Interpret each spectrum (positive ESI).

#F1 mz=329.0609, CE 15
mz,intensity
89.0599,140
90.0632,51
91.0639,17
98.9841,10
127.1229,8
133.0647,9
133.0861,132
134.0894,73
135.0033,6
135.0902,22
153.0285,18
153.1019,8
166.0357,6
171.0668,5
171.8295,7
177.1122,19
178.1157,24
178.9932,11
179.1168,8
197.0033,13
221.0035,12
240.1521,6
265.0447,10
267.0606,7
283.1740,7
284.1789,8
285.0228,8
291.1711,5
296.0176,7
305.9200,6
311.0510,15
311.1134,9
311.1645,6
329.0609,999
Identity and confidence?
Precursor loses H2O to 311.0510, C6H8O6 to 153.0285. By mass alone: 133.0647 C9H9O+, 127.1229 C7H15N2+, 89.0599 C4H9O2+. Commonly read as 89.0599 (polyethylene glycol unit), though other structures fit. No confident formula. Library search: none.

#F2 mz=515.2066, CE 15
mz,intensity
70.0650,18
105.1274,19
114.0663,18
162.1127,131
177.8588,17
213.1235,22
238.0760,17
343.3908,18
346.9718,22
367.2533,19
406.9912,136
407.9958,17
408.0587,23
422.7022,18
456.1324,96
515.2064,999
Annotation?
Precursor loses C3H9N to 456.1324. By mass alone: 162.1127 C7H16NO3+, 114.0663 C4H8N3O+, 70.0650 C4H8N+. No confident formula. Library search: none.

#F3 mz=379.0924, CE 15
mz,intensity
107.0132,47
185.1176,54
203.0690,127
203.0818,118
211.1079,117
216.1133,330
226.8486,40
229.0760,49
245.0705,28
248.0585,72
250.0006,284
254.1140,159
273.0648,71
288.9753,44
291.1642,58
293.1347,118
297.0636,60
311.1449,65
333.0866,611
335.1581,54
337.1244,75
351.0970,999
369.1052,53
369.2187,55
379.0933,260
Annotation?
Precursor loses CO to 351.0970, CH2O2 to 333.0866. No confident formula. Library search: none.

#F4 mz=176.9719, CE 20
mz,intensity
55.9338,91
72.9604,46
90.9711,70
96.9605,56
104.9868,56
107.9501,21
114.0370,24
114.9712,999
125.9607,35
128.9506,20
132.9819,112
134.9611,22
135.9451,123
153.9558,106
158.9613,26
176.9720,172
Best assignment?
Likely inorganic or metal-containing ion.

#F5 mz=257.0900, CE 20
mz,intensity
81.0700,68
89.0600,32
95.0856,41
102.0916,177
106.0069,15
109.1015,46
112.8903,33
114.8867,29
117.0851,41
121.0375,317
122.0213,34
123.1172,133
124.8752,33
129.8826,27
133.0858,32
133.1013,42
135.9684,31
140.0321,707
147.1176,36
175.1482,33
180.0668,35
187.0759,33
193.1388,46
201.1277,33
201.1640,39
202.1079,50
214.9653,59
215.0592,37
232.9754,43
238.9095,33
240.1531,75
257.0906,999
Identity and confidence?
Tentative composition C12H14N2NaO3+. This scan alone may not settle the call.

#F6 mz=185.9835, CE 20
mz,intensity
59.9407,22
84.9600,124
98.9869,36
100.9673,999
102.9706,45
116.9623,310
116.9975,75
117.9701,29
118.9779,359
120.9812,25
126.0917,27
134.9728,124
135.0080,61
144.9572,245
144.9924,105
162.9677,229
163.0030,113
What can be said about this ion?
Likely inorganic or metal-containing ion.

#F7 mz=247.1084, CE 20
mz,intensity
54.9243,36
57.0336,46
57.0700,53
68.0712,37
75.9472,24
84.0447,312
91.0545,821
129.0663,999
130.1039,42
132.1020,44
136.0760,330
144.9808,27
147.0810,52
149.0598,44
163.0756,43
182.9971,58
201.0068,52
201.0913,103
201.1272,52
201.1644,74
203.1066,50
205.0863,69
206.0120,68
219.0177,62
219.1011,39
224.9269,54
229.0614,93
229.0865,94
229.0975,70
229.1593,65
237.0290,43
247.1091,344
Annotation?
Main product ions: 136.0760 C8H10NO+, 129.0663 C5H9N2O2+, 91.0545 C7H7+. [M+H]+ of C13H14N2O3; best candidate, uncertain: Antineoplaston A10, O=C1CCC(NC(=O)Cc2ccccc2)C(=O)N1. Likely class: Carboxylic acids and derivatives.
Candidates, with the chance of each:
0.65 Antineoplaston A10, O=C1CCC(NC(=O)Cc2ccccc2)C(=O)N1 as [M+H]+
0.11 Phenylacetylglutamine, NC(=O)CCC(NC(=O)Cc1ccccc1)C(=O)O as [M+H-H2O]+
0.04 O=C1CCC(NC(=O)C2=CC=CCC=C2)C(=O)N1 as [M+H]+
0.20 not listed

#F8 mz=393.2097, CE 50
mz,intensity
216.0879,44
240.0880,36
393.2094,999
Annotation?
Tentative composition C16H34NaO9+. Another ion of the same compound would help confirm this.

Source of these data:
Species named by the depositors: Homo sapiens
Title: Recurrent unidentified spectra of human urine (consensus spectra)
